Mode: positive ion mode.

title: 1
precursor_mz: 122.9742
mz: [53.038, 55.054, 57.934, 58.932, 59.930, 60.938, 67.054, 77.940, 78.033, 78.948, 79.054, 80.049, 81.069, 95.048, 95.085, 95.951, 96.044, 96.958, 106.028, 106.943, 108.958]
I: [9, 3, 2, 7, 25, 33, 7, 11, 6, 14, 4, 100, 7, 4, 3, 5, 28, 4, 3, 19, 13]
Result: Unassigned. Retention 14.6 min.

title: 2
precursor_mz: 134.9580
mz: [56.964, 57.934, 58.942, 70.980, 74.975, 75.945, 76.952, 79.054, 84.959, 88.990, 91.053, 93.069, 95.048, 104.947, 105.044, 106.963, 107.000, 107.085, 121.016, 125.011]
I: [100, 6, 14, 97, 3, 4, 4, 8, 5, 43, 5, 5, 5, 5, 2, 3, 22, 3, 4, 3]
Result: Unknown. Retention 14.6 min.

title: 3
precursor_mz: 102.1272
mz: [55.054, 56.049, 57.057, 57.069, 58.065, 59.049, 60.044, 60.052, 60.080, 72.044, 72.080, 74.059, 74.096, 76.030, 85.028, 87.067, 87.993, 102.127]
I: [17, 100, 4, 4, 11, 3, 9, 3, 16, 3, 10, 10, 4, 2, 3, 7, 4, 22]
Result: C6H16N+; most likely C6H15N as [M+H]+. No structure assigned. Retention 14.6 min.

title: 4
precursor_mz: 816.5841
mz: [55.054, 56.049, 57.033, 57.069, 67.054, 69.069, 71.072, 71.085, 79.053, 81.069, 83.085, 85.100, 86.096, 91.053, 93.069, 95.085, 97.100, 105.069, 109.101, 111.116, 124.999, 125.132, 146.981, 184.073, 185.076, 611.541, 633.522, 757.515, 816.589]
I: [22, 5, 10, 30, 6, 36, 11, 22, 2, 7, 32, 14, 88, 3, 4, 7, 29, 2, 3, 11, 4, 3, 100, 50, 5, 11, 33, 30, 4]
label: ["C4H7+", "C3H6N+", "C3H5O+", "C4H9+", "C5H7+", "C5H9+", null, "C5H11+", null, "C6H9+", "C6H11+", "C6H13+", "C5H12N+", null, null, "C7H11+", "C7H13+", null, null, "C8H15+", null, null, null, "C5H15NO4P+", null, null, "C46H67N+•", null, "precursor"]
Result: Best ion formula, uncertain: C48H83NO7P+. Another ion of the same compound would help confirm this. Retention 14.6 min.

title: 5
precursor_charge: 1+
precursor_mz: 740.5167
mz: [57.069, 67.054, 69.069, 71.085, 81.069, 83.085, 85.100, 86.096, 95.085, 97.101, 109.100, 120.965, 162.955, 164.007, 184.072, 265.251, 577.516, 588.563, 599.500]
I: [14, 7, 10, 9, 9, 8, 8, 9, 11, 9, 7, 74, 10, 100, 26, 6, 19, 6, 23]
label: ["C4H9+", "C5H7+", "C5H9+", "C5H11+", "C6H9+", "C6H11+", "C6H13+", "C5H12N+", "C7H11+", "C7H13+", "C8H13+", null, null, "C2H8NNaO4P+", null, "C18H33O+", "C37H69O4+", "C37H75NNaO2+", null]
Result: Best ion formula, uncertain: C39H76NNaO8P+. Class: Glycerophospholipids. Retention 14.6 min.

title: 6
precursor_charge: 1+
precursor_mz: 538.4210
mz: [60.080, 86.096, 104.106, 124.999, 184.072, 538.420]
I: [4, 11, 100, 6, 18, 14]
label: ["C3H10N+", "C5H12N+", "C5H14NO+", "C2H6O4P+", "C5H15NO4P+", "precursor"]
Result: C28H61NO6P+; most likely C28H60NO6P as [M+H]+. No structure assigned. Class: Glycerophospholipids. Retention 14.6 min.

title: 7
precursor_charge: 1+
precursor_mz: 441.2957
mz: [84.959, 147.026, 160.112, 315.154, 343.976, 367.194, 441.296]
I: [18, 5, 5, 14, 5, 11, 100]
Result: Best ion formula, uncertain: C26H42NaO4+. Retention 14.6 min.

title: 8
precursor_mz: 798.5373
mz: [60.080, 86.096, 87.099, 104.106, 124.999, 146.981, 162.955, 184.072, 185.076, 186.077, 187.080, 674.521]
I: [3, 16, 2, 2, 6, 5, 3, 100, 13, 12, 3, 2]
label: [null, "C5H12N+", null, null, null, null, null, null, null, null, null, null]
Result: Likely the lipid PC 34:1 (C42H82NO8P, [M+K]+). Another ion of the same compound would help confirm this. Retention 14.6 min.

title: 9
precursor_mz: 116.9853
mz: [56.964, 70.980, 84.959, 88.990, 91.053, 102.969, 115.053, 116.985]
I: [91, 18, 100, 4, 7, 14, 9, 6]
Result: Likely inorganic or metal-containing ion. Retention 14.7 min.

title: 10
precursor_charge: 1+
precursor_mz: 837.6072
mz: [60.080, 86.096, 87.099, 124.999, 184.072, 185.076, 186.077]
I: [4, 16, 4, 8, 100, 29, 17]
label: [null, "C5H12N+", null, "C2H6O4P+", "C5H15NO4P+", null, null]
Result: Best ion formula, uncertain: C47H86N2O8P+. Retention 14.7 min.

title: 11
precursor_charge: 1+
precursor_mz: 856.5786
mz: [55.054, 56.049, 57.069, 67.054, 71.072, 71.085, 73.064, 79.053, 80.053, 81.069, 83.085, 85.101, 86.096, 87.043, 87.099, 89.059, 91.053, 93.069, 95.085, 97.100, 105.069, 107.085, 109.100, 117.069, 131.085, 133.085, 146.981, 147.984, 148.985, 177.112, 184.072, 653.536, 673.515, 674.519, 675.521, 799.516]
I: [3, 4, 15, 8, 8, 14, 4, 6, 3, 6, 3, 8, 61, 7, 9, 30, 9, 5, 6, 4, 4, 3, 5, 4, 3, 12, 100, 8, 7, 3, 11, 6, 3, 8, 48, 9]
label: [null, null, "C4H9+", "C5H7+", null, "C5H11+", "C4H9O+", "C6H7+", null, "C6H9+", null, "C6H13+", "C5H12N+", "C4H7O2+", null, null, "C7H7+", "C7H9+", "C7H11+", "C7H13+", "C8H9+", null, "C8H13+", null, null, null, "C2H5NaO4P+", null, null, null, null, null, null, "C39H74NNaO4P+", null, null]
Result: Best ion formula, uncertain: C48H84NNaO8P+. Class: Glycerophospholipids. Retention 14.7 min.

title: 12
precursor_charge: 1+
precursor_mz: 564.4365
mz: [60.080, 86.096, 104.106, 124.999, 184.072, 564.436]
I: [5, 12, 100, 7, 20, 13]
label: ["C3H10N+", "C5H12N+", "C5H14NO+", "C2H6O4P+", "C5H15NO4P+", "precursor"]
Result: C30H63NO6P+; most likely C30H62NO6P as [M+H]+. No structure assigned. Class: Glycerophospholipids. Retention 14.7 min.

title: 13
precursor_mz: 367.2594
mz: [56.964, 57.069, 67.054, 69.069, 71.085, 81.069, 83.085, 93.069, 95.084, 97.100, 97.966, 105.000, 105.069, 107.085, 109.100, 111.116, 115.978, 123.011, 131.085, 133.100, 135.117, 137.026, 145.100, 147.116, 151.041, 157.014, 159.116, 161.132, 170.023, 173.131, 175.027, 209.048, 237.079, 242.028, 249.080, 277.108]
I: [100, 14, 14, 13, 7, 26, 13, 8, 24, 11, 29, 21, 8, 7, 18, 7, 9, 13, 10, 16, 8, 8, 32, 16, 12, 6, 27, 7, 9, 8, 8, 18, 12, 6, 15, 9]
label: [null, "C4H9+", "C5H7+", "C5H9+", "C5H11+", "C6H9+", "C6H11+", "C7H9+", "C7H11+", "C7H13+", null, null, "C8H9+", "C8H11+", "C8H13+", "C8H15+", null, null, "C10H11+", "C10H13+", "C10H15+", null, "C11H13+", "C11H15+", null, null, "C12H15+", "C12H17+", null, "C13H17+", null, null, null, null, null, null]
Result: Best ion formula, uncertain: C23H36NaO2+. Another ion of the same compound would help confirm this. Retention 14.7 min.

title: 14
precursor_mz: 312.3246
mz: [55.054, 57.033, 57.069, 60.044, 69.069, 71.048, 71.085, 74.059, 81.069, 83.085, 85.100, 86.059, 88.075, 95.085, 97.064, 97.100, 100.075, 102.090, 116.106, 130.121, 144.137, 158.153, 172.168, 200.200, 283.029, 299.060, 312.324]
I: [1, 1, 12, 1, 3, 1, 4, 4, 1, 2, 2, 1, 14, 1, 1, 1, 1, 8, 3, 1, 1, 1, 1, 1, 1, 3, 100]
label: ["C4H7+", "C3H5O+", "C4H9+", "C2H6NO+", "C5H9+", "C4H7O+", "C5H11+", "C3H8NO+", "C6H9+", "C6H11+", "C6H13+", "C4H8NO+", "C4H10NO+", "C7H11+", null, "C7H13+", "C5H10NO+", "C5H12NO+", "C6H14NO+", "C7H16NO+", "C8H18NO+", "C9H20NO+", null, null, null, null, "precursor"]
Result: Tentatively Icosanamide, CCCCCCCCCCCCCCCCCCCC(N)=O or a related isomer (C20H41NO, [M+H]+). Class: Fatty Acyls. Retention 14.7 min.
Ranked candidates for C20H41NO [M+H]+: Icosanamide, CCCCCCCCCCCCCCCCCCCC(N)=O (0.35); not listed (0.65)

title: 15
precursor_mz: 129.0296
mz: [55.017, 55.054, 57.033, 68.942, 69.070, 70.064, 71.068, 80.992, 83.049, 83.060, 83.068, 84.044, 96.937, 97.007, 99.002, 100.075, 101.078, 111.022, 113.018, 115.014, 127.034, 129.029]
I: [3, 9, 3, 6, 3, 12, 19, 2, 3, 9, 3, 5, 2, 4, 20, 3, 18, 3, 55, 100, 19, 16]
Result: Likely magnesium adduct ion: MgC6H5N2+. Retention 14.7 min.

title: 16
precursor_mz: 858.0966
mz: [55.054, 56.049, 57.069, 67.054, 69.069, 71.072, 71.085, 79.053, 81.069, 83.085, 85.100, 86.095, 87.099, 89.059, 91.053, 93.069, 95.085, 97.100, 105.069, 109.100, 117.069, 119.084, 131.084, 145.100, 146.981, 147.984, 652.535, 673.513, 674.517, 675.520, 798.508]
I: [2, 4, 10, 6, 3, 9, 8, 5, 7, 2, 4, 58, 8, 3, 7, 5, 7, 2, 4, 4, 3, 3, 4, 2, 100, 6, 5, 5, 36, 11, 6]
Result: Small ions: 95.085 C7H11+, 93.069 C7H9+, 91.053 C7H7+, 86.095 C5H12N+, 81.069 C6H9+, 79.053 C6H7+, 71.085 C5H11+, 67.054 C5H7+, 57.069 C4H9+. Retention 14.7 min.

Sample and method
Sample origin: Homo sapiens
Acquired on: Orbitrap Fusion Lumos
Sample metadata: material: plasma (NIST RM 8231 suite); extract: cold ethanol protein precipitation; group: suite 2 material A; method: C18 HSS T3, positive mode
Title: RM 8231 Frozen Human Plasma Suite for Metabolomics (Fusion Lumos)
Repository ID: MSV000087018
